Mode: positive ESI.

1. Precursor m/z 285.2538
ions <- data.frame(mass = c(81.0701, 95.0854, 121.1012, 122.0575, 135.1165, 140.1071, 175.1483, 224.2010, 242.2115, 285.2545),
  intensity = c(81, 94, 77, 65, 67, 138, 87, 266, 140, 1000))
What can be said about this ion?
By mass alone: 140.1071 C8H14NO+, 95.0854 C7H11+, 81.0701 C6H9+. Tentative formulas, best first: C16H33N2O2+, score 0.48. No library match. Retention time: 4.0 min.

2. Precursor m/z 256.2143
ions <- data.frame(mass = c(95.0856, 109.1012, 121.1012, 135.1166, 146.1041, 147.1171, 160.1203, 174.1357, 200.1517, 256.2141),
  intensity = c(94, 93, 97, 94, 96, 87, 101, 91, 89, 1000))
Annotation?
Ion formula probably C19H27+. What was isolated is the M+1 isotope of that ion. Retention time: 3.5 min.

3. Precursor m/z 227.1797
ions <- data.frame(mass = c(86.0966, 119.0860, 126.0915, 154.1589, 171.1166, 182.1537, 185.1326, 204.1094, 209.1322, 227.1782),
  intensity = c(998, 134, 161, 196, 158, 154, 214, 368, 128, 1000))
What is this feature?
Losses from the precursor: C3H6 to 185.1326, C4H8 to 171.1166. By mass alone: 171.1166 C13H15+, 119.0860 C9H11+. No formula scored well. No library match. Retention time: 3.5 min.

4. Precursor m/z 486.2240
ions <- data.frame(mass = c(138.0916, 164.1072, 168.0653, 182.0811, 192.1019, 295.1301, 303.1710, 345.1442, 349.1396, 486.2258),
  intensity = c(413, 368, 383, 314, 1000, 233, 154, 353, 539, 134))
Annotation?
Likely formula C25H31N3O7 ([M+H]+, ion C25H32N3O7+). Retention time: 3.9 min.
Fragment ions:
486.2258 C25H32N3O7+ precursor
349.1396 C17H21N2O6+
345.1442 C18H21N2O5+
303.1710 C17H23N2O3+
192.1019 C11H14NO2+
182.0811 C9H12NO3+
168.0653 C8H10NO3+
164.1072 C10H14NO+
138.0916 C8H12NO+

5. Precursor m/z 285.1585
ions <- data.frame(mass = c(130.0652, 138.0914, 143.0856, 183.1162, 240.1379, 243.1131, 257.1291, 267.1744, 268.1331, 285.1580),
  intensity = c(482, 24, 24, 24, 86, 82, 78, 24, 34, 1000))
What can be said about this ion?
Losses from the precursor: CH3NO to 240.1379. By mass alone: 130.0652 C9H8N+. No formula scored well. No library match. Retention time: 3.6 min.

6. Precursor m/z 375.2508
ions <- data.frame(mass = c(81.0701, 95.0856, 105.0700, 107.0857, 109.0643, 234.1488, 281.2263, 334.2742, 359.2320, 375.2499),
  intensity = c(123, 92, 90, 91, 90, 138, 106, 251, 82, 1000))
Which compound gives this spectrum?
By mass alone: 109.0643 C7H9O+, 107.0857 C8H11+, 105.0700 C8H9+, 95.0856 C7H11+, 81.0701 C6H9+. No formula scored well. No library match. Retention time: 3.6 min.

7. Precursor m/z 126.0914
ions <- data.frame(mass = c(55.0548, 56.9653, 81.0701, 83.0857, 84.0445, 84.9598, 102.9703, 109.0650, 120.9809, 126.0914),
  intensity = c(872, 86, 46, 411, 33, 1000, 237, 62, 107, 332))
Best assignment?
The ion is C7H12NO+. Retention time: 3.5 min.

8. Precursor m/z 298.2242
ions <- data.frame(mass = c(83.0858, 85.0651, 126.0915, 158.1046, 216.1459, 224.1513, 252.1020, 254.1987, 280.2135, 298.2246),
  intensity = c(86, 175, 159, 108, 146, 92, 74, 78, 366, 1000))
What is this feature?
Ion formula probably C21H29O+. What was isolated is the M+1 isotope of that ion. Retention time: 3.5 min.

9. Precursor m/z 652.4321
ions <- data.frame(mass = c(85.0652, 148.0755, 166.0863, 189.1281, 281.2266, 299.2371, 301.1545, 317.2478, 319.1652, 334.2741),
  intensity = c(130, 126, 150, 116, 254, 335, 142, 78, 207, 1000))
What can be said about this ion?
Ion formula probably C38H58N3O6+. Retention time: 3.6 min.
Fragment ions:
334.2741 C21H36NO2+
319.1652 C17H23N2O4+
317.2478 C21H33O2+
301.1545 C17H21N2O3+
299.2371 C21H31O+
281.2266 C21H29+
189.1281 C13H17O+
166.0863 C9H12NO2+
148.0755 C9H10NO+
85.0652 C5H9O+

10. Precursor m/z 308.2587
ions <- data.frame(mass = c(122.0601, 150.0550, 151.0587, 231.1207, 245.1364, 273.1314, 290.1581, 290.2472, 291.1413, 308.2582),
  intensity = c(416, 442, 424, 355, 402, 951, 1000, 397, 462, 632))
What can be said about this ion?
Ion formula probably C19H34NO2+. Some main peaks are unassigned, so the spectrum may be mixed. Retention time: 3.5 min.

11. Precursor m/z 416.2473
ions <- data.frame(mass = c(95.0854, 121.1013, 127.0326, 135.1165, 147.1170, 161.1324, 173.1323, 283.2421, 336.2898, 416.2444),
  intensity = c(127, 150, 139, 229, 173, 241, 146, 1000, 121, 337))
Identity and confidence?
Losses from the precursor: SO3 to 336.2898. By mass alone: 173.1323 C13H17+, 161.1324 C12H17+, 95.0854 C7H11+. No formula scored well. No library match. Retention time: 3.4 min.

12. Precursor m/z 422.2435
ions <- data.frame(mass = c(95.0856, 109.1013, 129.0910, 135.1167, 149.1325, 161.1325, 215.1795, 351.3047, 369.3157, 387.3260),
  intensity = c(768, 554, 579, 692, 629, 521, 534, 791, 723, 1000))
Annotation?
By mass alone: 161.1325 C12H17+, 149.1325 C11H17+, 129.0910 C7H13O2+, 109.1013 C8H13+, 95.0856 C7H11+. No formula scored well. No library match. Retention time: 3.9 min.

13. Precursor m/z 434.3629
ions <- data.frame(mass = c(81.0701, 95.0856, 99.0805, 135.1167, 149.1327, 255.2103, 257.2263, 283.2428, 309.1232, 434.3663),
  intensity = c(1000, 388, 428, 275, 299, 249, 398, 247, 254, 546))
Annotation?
Tentative formulas, best first: C27H48NO3+, score 0.85. The first would be C27H47NO3 as [M+H]+. Assuming C27H48NO3+: peaks explained: 257.2263 C19H29+, 149.1327 C11H17+, 99.0805 C6H11O+, 95.0856 C7H11+, 81.0701 C6H9+. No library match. Retention time: 3.7 min.

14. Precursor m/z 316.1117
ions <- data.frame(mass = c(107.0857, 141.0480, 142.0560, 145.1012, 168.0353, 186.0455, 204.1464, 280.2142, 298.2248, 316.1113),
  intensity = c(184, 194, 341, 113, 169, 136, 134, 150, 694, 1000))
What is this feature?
By mass alone: 107.0857 C8H11+. No formula scored well. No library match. Retention time: 3.6 min.

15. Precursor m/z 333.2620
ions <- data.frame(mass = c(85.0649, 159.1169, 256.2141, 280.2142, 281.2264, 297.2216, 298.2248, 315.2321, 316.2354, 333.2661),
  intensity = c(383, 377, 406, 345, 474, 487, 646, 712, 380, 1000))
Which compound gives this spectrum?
Losses from the precursor: NH3 to 316.2354, H2O + NH3 to 298.2248. By mass alone: 159.1169 C12H15+, 85.0649 C5H9O+. No formula scored well. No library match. Retention time: 3.4 min.

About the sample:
Source given for the study: environmental samples
MS platform: Q Exactive
Preparation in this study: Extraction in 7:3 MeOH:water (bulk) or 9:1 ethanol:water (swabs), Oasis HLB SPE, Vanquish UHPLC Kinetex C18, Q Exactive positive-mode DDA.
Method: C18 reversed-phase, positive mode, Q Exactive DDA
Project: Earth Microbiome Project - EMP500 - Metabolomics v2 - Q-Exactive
Keywords: Earth Microbiome Project, Sequencing, Soil, Sediment, Animal, Water
